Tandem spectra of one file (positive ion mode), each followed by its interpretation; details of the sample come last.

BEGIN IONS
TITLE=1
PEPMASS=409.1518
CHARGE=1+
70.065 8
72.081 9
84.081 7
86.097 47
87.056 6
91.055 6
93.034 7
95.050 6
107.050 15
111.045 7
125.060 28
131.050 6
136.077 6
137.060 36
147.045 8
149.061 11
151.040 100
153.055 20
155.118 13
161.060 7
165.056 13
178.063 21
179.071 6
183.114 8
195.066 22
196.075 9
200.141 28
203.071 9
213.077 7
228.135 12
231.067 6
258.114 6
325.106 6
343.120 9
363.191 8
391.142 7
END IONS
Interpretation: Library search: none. No confident formula. Low-mass fragments fit 155.118 C8H15N2O+, 136.077 C8H10NO+, 125.060 C7H9O2+, 111.045 C6H7O2+, 107.050 C7H7O+, 95.050 C6H7O+, 93.034 C6H5O+, 91.055 C7H7+, 87.056 C3H7N2O+, 86.097 C5H12N+, 84.081 C5H10N+, 72.081 C4H10N+, 70.065 C4H8N+. Eluted at 3.6 min.

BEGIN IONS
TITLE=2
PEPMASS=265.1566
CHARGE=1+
55.055 9 C4H7+
72.081 100 C4H10N+
120.082 11 C8H10N+
166.087 11 C9H12NO2+ (loss of C5H9NO)
265.157 4 C14H21N2O3+ precursor
END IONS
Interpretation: [M+H]+ of C14H20N2O3; probably Valylphenylalanine, CC(C)C(N)C(=O)NC(Cc1ccccc1)C(=O)O or a near isomer. Likely class: Carboxylic acids and derivatives. Eluted at 3.7 min.
Ranked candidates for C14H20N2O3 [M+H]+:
- 0.77 Valylphenylalanine, CC(C)C(N)C(=O)NC(Cc1ccccc1)C(=O)O
- 0.23 something else

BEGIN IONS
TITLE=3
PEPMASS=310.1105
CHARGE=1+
79.054 5 C6H7+
81.070 26 C6H9+
84.081 5
85.029 10 C4H5O2+
97.082 5
99.080 6
103.039 30 C4H7O3+
105.033 6 C7H5O+
119.050 12 C8H7O+
121.029 9 C7H5O2+
121.050 7 C4H9O4+
127.076 8
136.077 6 C8H10NO+
146.028 12
147.045 40 C9H7O2+
148.048 7
164.093 17
182.062 9 C12H8NO+
197.046 7
198.814 5
210.056 22 C13H8NO2+
210.093 20 C14H12NO+
211.135 6
238.088 62 C15H12NO2+ (loss of C3H4O2)
274.094 11
282.078 38 C16H12NO4+ (loss of C2H4)
310.109 100 C18H16NO4+ precursor
END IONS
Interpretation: Ion formula probably C18H16NO4+. This scan alone may not settle the call. Eluted at 3.5 min.

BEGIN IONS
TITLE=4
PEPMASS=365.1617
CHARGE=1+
67.055 2
68.998 5 C3HO2+
70.066 7
72.081 3
81.070 5 C6H9+
84.081 3
86.097 6
91.055 2
93.070 2
95.050 3
103.055 3
107.050 3
109.065 2
121.065 6 C8H9O+
123.045 17 C7H7O2+
123.081 3
137.060 5 C8H9O2+
147.045 5 C9H7O2+
149.061 100 C9H9O2+
151.076 8 C9H11O2+
161.061 6 C10H9O2+
163.076 2
175.076 18 C11H11O2+
177.091 3
187.145 3
193.087 5 C11H13O3+
211.098 14 C11H15O4+
225.091 3
253.087 4
273.078 3
279.102 2
282.088 3
283.099 4 C17H15O4+ (loss of C2H10O3)
285.114 32 C17H17O4+ (loss of C2H8O3)
311.130 16 C19H19O4+ (loss of 3 H2O)
338.914 2
END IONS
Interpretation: Likely formula C19H24O7 ([M+H]+, ion C19H25O7+). Eluted at 3.7 min.

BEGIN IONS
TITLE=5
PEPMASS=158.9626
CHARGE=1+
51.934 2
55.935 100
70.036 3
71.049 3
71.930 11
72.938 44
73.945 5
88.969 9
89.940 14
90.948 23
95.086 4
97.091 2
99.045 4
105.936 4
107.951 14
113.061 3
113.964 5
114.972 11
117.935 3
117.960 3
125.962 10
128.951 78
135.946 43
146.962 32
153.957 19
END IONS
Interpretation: Likely inorganic or metal-containing ion. Eluted at 3.5 min.

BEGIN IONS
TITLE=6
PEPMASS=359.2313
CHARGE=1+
55.055 10 C4H7+
56.050 7 C3H6N+
70.066 14 C4H8N+
72.081 100 C4H10N+
83.061 52 C4H7N2+
84.045 53 C4H6NO+
84.081 6 C5H10N+
86.097 100 C5H12N+
101.072 19 C4H9N2O+
111.056 17 C5H7N2O+
118.087 11 C5H12NO2+
120.082 20 C8H10N+
129.067 8 C5H9N2O2+
129.103 5 C6H13N2O+
132.103 71 C6H14NO2+
138.092 26 C8H12NO+
155.119 10 C8H15N2O+
182.130 65 C9H16N3O+
183.114 63 C9H15N2O2+
196.145 9 C10H18N3O+
197.130 9 C10H17N2O2+
200.141 22 C9H18N3O2+
210.125 20 C10H16N3O2+
211.109 10 C10H15N2O3+
228.136 26 C10H18N3O3+
242.151 15 C11H20N3O3+
332.218 5
341.219 55 C16H29N4O4+ (loss of H2O)
342.207 6
359.228 6 C16H31N4O5+ precursor
END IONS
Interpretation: Tentatively Gln-Val-Leu, CC(C)CC(NC(=O)C(NC(=O)C(N)CCC(N)=O)C(C)C)C(=O)O or a related isomer (C16H30N4O5, [M+H]+). Eluted at 3.7 min.
Ranked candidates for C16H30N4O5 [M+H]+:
- 0.33 Gln-Val-Leu, CC(C)CC(NC(=O)C(NC(=O)C(N)CCC(N)=O)C(C)C)C(=O)O
- 0.12 Gln-Val-Ile, CCC(C)C(NC(=O)C(NC(=O)C(N)CCC(N)=O)C(C)C)C(=O)O
- 0.55 something else

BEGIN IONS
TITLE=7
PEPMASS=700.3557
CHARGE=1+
56.050 3
63.063 2
66.941 3
70.066 100 C4H8N+
72.081 15 C4H10N+
84.045 25 C4H6NO+
86.097 53 C5H12N+
102.056 20 C4H8NO2+
129.067 4
133.062 5 C4H9N2O3+
167.083 6 C8H11N2O2+
168.067 3
183.067 3
195.077 6 C9H11N2O3+
213.088 14 C9H13N2O4+
230.115 79 C9H16N3O4+
231.099 18
241.083 9 C10H13N2O5+
259.094 22 C10H15N2O6+
329.184 4
354.169 4
372.178 15
471.246 11
562.434 3
576.826 3
620.232 3
634.599 3
643.356 3
END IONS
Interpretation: Tentatively CCC(C)C(NC(=O)C(CCC(=O)O)NC(=O)C(N)CCC(=O)O)C(=O)NC(C(=O)N1CCCC1C(=O)NC(CC(N)=O)C(=O)O)C(C)C or a related isomer (C30H49N7O12, [M+H]+). Likely class: Carboxylic acids and derivatives. Eluted at 3.7 min.
Ranked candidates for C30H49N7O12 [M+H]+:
- 0.54 CCC(C)C(NC(=O)C(CCC(=O)O)NC(=O)C(N)CCC(=O)O)C(=O)NC(C(=O)N1CCCC1C(=O)NC(CC(N)=O)C(=O)O)C(C)C
- 0.46 something else

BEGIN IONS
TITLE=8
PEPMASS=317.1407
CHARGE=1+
62.060 3
67.055 6 C5H7+
68.998 4
72.081 16
81.070 12 C6H9+
84.081 7
85.040 20
86.097 7
95.050 6 C6H7O+
95.086 3
102.092 56
103.095 7
105.071 7 C8H9+
107.050 3
121.065 3
123.045 100 C7H7O2+
123.118 8 C9H15+
124.121 4
125.060 4
129.071 7 C10H9+
133.066 4
135.081 3
137.061 10 C8H9O2+
147.081 3
149.061 27 C9H9O2+
151.076 5 C9H11O2+
160.053 7
161.061 6 C10H9O2+
163.076 19 C10H11O2+
171.151 6
173.119 3
175.076 73 C11H11O2+
189.092 4 C12H13O2+
193.087 4 C11H13O3+
199.145 3
299.129 51 C18H19O4+ (loss of H2O)
END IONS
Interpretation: Ion formula probably C18H21O5+. Eluted at 3.7 min.
Ranked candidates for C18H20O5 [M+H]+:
- 0.12 Oc1cc(O)cc(CC2COCC2Cc2cc(O)cc(O)c2)c1 (in silico)
- 0.88 something else

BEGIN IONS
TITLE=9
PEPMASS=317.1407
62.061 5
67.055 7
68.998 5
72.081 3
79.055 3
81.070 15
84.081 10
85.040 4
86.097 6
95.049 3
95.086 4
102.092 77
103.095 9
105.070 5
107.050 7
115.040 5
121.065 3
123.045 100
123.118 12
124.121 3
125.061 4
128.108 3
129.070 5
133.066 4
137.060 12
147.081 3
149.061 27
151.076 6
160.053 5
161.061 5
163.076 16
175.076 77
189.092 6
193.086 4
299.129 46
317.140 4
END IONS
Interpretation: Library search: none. No confident formula. Mass differences fit H2O to 299.129. Low-mass fragments fit 129.070 C10H9+, 123.118 C9H15+, 123.045 C7H7O2+, 115.040 C5H7O3+, 107.050 C7H7O+, 102.092 C5H12NO+, 86.097 C5H12N+, 84.081 C5H10N+, 81.070 C6H9+, 67.055 C5H7+. Eluted at 3.7 min.

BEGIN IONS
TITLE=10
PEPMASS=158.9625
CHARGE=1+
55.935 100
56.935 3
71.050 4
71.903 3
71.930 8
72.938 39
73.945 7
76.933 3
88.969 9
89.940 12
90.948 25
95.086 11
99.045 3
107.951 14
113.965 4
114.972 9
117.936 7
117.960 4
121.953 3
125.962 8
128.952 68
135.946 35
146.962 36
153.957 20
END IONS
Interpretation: Likely inorganic or metal-containing ion. Eluted at 3.6 min.

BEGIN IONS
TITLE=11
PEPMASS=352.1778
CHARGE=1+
72.081 5
84.081 6
86.097 39
103.054 5 C8H7+
105.070 9 C8H9+
107.050 7 C7H7O+
123.045 69 C7H7O2+
131.050 10 C9H7O+
133.066 58 C9H9O+
136.076 12
143.086 11 C11H11+
143.119 22
145.066 18 C10H9O+
147.045 14 C9H7O2+
147.081 23 C10H11O+
149.061 40 C9H9O2+
159.081 11 C11H11O+
161.061 8 C10H9O2+
161.097 10 C11H13O+
165.055 7 C9H9O3+
171.082 20 C12H11O+
171.114 6
175.076 7 C11H11O2+
182.083 13 C9H12NO3+
187.076 5 C12H11O2+
189.092 30 C12H13O2+
207.103 31 C12H15O3+
235.113 9 C17H15O+
237.092 5 C16H13O2+
251.108 7 C17H15O2+
252.079 6
263.107 12 C18H15O2+ (loss of H11NO4)
269.119 6 C17H17O3+ (loss of CH9NO3)
274.094 7
281.119 100 C18H17O3+ (loss of H9NO3)
299.128 6
END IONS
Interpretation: Ion formula probably C18H26NO6+. This scan alone may not settle the call. Eluted at 3.6 min.

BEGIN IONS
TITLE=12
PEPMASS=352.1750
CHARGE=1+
56.050 5 C3H6N+
60.045 8 C2H6NO+
64.988 5 HO4+
70.066 6 C4H8N+
81.070 8 C6H9+
84.045 6 C4H6NO+
84.081 13 C5H10N+
86.097 83 C5H12N+
88.039 7 C3H6NO2+
103.055 9 C8H7+
107.050 6 C7H7O+
120.082 17 C8H10N+
123.045 79 C7H7O2+
131.050 13 C9H7O+
133.065 17 C9H9O+
136.076 19 C8H10NO+
143.086 11 C11H11+
143.119 25
145.066 9 C10H9O+
147.045 19 C9H7O2+
147.081 25 C10H11O+
149.061 43 C9H9O2+
159.079 12 C9H12NaO+
161.096 9 C11H13O+
165.056 13 C9H9O3+
166.088 11 C9H12NO2+
171.081 24 C12H11O+
171.114 16
182.082 21 C9H12NO3+
187.072 11
189.091 31 C12H13O2+
207.085 8
207.103 42 C12H15O3+
274.094 16
281.119 100
334.114 7
END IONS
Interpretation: Ion formula probably C16H27NNaO6+. This ion alone may not settle the call. Eluted at 3.6 min.

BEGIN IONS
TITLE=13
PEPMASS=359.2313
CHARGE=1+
55.055 11 C4H7+
56.050 5 C3H6N+
70.066 8 C4H8N+
72.081 91 C4H10N+
83.061 68 C4H7N2+
84.045 53 C4H6NO+
84.081 6 C5H10N+
86.097 100 C5H12N+
101.071 23 C4H9N2O+
107.050 7 C7H7O+
110.097 6 C7H12N+
111.056 13 C5H7N2O+
113.061 5 C6H9O2+
127.933 5
129.066 7 C5H9N2O2+
132.103 83 C6H14NO2+
137.060 6 C8H9O2+
138.092 31 C8H12NO+
155.118 17 C8H15N2O+
182.130 77 C9H16N3O+
183.099 9 C5H15N2O5+
183.114 68 C9H15N2O2+
200.141 32 C9H18N3O2+
210.125 22 C10H16N3O2+
211.110 8 C10H15N2O3+
224.863 5
228.135 22 C10H18N3O3+
341.219 57
343.886 6
END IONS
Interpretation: Tentatively Gln-Val-Leu, CC(C)CC(NC(=O)C(NC(=O)C(N)CCC(N)=O)C(C)C)C(=O)O or a related isomer (C16H30N4O5, [M+H]+). Eluted at 3.7 min.
Ranked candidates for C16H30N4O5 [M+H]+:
- 0.33 Gln-Val-Leu, CC(C)CC(NC(=O)C(NC(=O)C(N)CCC(N)=O)C(C)C)C(=O)O
- 0.12 Gln-Val-Ile, CCC(C)C(NC(=O)C(NC(=O)C(N)CCC(N)=O)C(C)C)C(=O)O
- 0.55 something else

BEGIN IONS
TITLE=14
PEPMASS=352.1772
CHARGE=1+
59.919 3
70.065 4
81.070 5 C6H9+
85.029 4
86.097 25
105.070 12 C8H9+
107.050 12 C7H7O+
109.065 4
119.050 4
121.030 5 C7H5O2+
121.066 5 C8H9O+
123.045 20 C7H7O2+
131.050 4 C9H7O+
133.066 100 C9H9O+
135.118 6 C10H15+
136.077 9
143.119 13
149.060 14 C9H9O2+
159.082 5 C11H11O+
161.061 19 C10H9O2+
165.055 5 C9H9O3+
167.035 5 C8H7O4+
175.076 7 C11H11O2+
179.034 5 C9H7O4+
182.083 7 C9H12NO3+
187.076 8 C12H11O2+
221.097 4 C16H13O+
237.091 5 C16H13O2+
251.108 8 C17H15O2+
263.108 15 C18H15O2+ (loss of H11NO4)
269.119 13 C17H17O3+ (loss of CH9NO3)
274.092 10
281.118 20 C18H17O3+ (loss of H9NO3)
287.128 8
299.130 11 C18H19O4+ (loss of 2 H2O + NH3)
317.140 5 C18H21O5+ (loss of H2O + NH3)
END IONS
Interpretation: Ion formula probably C18H26NO6+. Eluted at 3.7 min.

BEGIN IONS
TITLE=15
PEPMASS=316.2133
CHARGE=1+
55.055 1
57.070 1
58.066 1
60.045 1
62.061 6 C2H8NO+
67.055 3
72.081 12 C4H10N+
81.070 13 C6H9+
84.081 9 C5H10N+
86.097 4
95.086 3
102.092 100 C5H12NO+
115.040 6 C5H7O3+
121.102 1
123.044 3
123.118 18 C9H15+
128.107 4
171.150 5
175.077 2
184.170 1
199.146 3
199.182 1
203.128 1
316.213 54 C16H30NO5+ precursor
END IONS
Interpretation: Likely formula C16H29NO5 ([M+H]+, ion C16H30NO5+). Eluted at 3.7 min.
Ranked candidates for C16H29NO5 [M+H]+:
- 0.11 COC(=O)CCC(=O)OCCN1C(C)(C)CC(O)CC1(C)C
- 0.03 CC1(C)CC(OC(=O)CCCC(=O)O)CC(C)(C)N1CCO (in silico)
- 0.03 COC(=O)CCC(=O)OC1CC(C)(C)N(CCO)C(C)(C)C1 (in silico)
- 0.83 something else

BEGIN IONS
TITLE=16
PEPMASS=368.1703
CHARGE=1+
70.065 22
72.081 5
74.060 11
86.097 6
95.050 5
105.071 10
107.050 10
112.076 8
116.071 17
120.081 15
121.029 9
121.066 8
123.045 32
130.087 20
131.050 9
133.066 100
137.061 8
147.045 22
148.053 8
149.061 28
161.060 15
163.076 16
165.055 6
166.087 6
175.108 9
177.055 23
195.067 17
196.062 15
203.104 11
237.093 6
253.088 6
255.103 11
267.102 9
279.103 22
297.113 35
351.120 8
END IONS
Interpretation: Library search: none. No confident formula. Low-mass fragments fit 137.061 C8H9O2+, 130.087 C6H12NO2+, 123.045 C7H7O2+, 121.066 C8H9O+, 120.081 C8H10N+, 116.071 C5H10NO2+, 112.076 C6H10NO+, 107.050 C7H7O+, 105.071 C8H9+, 95.050 C6H7O+, 86.097 C5H12N+, 74.060 C3H8NO+, 72.081 C4H10N+, 70.065 C4H8N+. Eluted at 3.5 min.

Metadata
Organism or sample type: Mus musculus
Mass spectrometer: Q Exactive
Project: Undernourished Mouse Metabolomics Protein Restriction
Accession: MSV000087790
